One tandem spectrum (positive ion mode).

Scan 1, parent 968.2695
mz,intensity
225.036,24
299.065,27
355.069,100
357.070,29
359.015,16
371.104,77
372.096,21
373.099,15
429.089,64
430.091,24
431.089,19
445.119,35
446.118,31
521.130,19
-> Likely siloxane background ion. This scan alone may not settle the call. Retention time: 439 s.

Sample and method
Species: Homo sapiens
Mass spectrometer: maXis
Sample: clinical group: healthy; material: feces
Data set: DrugMetabolism
